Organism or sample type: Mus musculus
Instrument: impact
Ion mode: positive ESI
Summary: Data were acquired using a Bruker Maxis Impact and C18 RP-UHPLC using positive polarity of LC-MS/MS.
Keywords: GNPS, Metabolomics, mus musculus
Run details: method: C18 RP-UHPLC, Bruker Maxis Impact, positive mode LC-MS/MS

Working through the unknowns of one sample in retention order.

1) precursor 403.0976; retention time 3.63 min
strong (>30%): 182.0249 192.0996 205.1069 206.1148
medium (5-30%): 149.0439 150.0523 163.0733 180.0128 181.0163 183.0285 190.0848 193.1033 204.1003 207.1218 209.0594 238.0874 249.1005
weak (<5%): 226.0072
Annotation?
Ranked ion formulas (unconfirmed): C16H23N2O6S2+ 0.11; C19H20ClN4O2S+ 0.11.

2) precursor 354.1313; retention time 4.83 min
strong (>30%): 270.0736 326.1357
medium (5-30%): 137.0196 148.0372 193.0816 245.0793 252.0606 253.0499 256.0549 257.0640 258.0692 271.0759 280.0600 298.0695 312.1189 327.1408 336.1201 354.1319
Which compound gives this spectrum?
Losses from the precursor: CO to 326.1357, C2H2O to 312.1189. Ranked ion formulas (unconfirmed): C12H24N3O7S+ 0.17.

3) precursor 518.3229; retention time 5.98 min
strong (>30%): 184.0715 [C5H15NO4P+]
medium (5-30%): 86.0949 [C5H12N+] 104.1040 124.9981 [C2H6O4P+] 185.0750 449.2531 518.3231 [C26H49NO7P+ (precursor)]
Annotation?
Ion C26H49NO7P+, likely [M+H]+ of C26H48NO7P; structure open.
